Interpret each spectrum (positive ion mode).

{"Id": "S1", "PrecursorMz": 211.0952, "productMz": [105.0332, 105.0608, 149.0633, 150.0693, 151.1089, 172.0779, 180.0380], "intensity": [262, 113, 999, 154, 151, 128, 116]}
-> Composition C11H15O4+; not identified further. A better scan would help confirm this. Much of the strong signal is not assigned to this ion. Eluted at 2.8 min.

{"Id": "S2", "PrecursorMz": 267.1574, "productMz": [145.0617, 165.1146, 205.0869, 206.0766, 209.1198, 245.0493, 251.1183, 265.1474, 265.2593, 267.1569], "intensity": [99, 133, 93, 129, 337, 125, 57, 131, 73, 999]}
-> Ion formula probably C15H23O4+. A better scan would help confirm this. Eluted at 3.1 min.

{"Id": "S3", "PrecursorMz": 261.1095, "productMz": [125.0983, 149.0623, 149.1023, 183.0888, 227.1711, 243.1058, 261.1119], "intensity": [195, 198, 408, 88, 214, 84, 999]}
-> Ion formula probably C13H18NaO4+. Another ion of the same compound would help confirm this. Eluted at 3.2 min.

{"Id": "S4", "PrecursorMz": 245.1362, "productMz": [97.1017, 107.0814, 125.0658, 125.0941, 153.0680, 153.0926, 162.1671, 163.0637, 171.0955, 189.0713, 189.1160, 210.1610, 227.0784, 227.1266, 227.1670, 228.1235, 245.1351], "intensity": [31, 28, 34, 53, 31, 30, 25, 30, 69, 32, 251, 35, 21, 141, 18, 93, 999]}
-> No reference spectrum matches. Formula: undetermined. Precursor loses H2O to 227.1266. By mass alone: 97.1017 C7H13+. Eluted at 3.0 min.

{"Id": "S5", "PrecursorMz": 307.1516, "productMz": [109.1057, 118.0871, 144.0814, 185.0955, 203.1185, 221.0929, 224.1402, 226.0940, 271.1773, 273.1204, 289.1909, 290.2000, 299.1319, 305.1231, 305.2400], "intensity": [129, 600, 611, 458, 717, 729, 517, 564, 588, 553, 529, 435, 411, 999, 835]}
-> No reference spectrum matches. Formula: undetermined. Precursor loses HCl to 271.1773. By mass alone: 144.0814 C10H10N+, 118.0871 C5H12NO2+. Eluted at 3.1 min.

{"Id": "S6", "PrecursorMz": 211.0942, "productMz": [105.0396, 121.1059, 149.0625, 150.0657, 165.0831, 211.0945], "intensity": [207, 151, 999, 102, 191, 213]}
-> Composition C11H15O4+; not identified further. A better scan would help confirm this. Much of the strong signal is not assigned to this ion. Eluted at 3.1 min.

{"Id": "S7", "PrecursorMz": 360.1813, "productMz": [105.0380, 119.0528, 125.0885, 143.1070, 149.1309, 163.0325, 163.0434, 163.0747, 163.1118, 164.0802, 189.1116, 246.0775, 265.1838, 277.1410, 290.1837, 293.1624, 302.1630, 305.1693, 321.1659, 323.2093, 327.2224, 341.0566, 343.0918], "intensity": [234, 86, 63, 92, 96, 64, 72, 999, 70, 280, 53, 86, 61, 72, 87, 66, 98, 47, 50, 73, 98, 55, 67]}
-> Likely Di(propylene glycol) dibenzoate, CC(COCC(C)OC(=O)c1ccccc1)OC(=O)c1ccccc1 or a close isomer (C20H22O5, [M+NH4]+). Likely class: Benzene and substituted derivatives. A better scan would help confirm this. (p = 0.79). Eluted at 3.2 min.
Candidates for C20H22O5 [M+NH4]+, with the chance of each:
- Di(propylene glycol) dibenzoate, CC(COCC(C)OC(=O)c1ccccc1)OC(=O)c1ccccc1, p=46%
- 2-(2-benzoyloxypropoxy)propyl benzoate, CC(COC(=O)c1ccccc1)OCC(C)OC(=O)c1ccccc1, p=19%
- 2-(1-benzoyloxypropan-2-yloxy)propyl benzoate, CC(COC(=O)c1ccccc1)OC(C)COC(=O)c1ccccc1, p=9%
- 3-(3-benzoyloxypropoxy)propyl benzoate, O=C(OCCCOCCCOC(=O)c1ccccc1)c1ccccc1, p=8%
- not listed, p=18%

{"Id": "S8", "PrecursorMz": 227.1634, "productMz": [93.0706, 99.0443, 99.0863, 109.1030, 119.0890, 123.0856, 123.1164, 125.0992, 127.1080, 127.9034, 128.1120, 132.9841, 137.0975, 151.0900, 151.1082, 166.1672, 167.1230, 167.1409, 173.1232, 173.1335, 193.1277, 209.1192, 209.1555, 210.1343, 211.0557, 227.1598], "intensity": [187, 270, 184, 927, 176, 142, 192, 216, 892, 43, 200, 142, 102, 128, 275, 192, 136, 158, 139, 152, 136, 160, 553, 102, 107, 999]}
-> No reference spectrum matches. Formula: undetermined. Precursor loses 3 H2O to 173.1335. By mass alone: 93.0706 C7H9+. Eluted at 3.0 min.

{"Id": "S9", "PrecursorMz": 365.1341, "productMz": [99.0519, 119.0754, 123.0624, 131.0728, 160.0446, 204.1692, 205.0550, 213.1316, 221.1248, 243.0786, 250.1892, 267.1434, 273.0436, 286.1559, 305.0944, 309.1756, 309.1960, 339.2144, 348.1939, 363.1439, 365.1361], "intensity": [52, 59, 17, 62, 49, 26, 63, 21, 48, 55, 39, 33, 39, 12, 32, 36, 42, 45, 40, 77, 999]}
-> Ion formula probably C20H22NaO5+. Another ion of the same compound would help confirm this. Eluted at 3.1 min.

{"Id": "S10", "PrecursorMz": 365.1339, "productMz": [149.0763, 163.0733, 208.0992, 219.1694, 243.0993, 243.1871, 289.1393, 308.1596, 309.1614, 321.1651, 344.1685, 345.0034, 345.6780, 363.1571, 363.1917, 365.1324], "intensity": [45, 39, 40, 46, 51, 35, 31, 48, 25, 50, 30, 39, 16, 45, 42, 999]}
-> Composition C20H22NaO5+; not identified further. Another ion of the same compound would help confirm this. Eluted at 3.2 min.

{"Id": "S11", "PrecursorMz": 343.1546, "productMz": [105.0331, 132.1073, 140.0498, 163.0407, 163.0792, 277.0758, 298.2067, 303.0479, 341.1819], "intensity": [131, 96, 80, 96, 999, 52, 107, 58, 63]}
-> Peaks explained: 163.0407 C9H7O3+, 105.0331 C7H5O+. Likely Di(propylene glycol) dibenzoate, CC(COCC(C)OC(=O)c1ccccc1)OC(=O)c1ccccc1 (C20H22O5, [M+H]+). Much of the strong signal is not assigned to this ion. Eluted at 2.6 min.

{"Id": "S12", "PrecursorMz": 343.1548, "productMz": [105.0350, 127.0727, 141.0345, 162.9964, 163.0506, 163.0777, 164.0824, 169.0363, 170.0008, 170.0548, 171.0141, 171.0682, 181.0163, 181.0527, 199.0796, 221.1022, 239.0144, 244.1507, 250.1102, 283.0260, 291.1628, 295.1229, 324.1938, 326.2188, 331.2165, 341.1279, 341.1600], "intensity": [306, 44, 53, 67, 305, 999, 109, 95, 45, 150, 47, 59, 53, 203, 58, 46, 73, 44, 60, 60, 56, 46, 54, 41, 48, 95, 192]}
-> Ion formula probably C20H23O5+. Much of the strong signal is not assigned to this ion. Eluted at 3.2 min.

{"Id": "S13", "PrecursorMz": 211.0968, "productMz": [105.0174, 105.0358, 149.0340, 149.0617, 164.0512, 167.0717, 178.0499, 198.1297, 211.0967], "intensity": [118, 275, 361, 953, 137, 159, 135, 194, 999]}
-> Ion formula probably C11H15O4+. A better scan would help confirm this. Much of the strong signal is not assigned to this ion. Eluted at 3.1 min.

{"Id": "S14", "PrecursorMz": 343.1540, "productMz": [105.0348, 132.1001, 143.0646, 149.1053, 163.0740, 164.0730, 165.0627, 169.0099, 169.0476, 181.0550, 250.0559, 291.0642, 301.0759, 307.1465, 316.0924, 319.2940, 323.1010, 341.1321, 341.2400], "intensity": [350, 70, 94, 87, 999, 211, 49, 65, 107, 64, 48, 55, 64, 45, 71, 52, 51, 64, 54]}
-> Likely Di(propylene glycol) dibenzoate, CC(COCC(C)OC(=O)c1ccccc1)OC(=O)c1ccccc1 (C20H22O5, [M+H]+). A better scan would help confirm this. (p = 0.74). Eluted at 3.2 min.
Candidates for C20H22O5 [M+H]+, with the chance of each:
- Di(propylene glycol) dibenzoate, CC(COCC(C)OC(=O)c1ccccc1)OC(=O)c1ccccc1, p=74%
- 2-(2-benzoyloxypropoxy)propyl benzoate, CC(COC(=O)c1ccccc1)OCC(C)OC(=O)c1ccccc1, p=5%
- 3-(2-benzoyloxypropoxy)propyl benzoate, CC(COCCCOC(=O)c1ccccc1)OC(=O)c1ccccc1, p=4%
- not listed, p=17%

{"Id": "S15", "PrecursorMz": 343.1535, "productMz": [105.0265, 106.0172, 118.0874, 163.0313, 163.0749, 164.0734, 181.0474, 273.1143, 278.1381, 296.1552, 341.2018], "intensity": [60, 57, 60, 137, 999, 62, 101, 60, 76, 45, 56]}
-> [M+H]+ of C20H22O5; best candidate, uncertain: Di(propylene glycol) dibenzoate, CC(COCC(C)OC(=O)c1ccccc1)OC(=O)c1ccccc1. A better scan would help confirm this. (p = 0.50). Eluted at 2.6 min.
Candidates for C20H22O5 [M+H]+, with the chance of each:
- Di(propylene glycol) dibenzoate, CC(COCC(C)OC(=O)c1ccccc1)OC(=O)c1ccccc1, p=50%
- 2-(2-benzoyloxypropoxy)propyl benzoate, CC(COC(=O)c1ccccc1)OCC(C)OC(=O)c1ccccc1, p=4%
- 3-(2-benzoyloxypropoxy)propyl benzoate, CC(COCCCOC(=O)c1ccccc1)OC(=O)c1ccccc1, p=3%
- not listed, p=43%

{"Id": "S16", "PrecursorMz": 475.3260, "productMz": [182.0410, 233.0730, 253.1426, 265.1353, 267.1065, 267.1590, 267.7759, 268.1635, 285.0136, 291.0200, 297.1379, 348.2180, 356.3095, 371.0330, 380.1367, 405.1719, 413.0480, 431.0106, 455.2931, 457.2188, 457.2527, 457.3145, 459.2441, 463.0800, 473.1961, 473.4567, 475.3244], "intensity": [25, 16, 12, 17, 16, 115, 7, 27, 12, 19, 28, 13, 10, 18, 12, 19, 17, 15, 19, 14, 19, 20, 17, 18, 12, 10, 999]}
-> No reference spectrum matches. Ranked ion formulas (unconfirmed): C26H43N4O4+ 0.10. Precursor loses H2O to 457.3145. Eluted at 2.9 min.

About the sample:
Organism or sample type: Homo sapiens
Mass spectrometer: maXis
Treatment: decomposition of donor body outdoors
Material: skin swab
Clinical group: deceased
Extract: 80% methanol
Method: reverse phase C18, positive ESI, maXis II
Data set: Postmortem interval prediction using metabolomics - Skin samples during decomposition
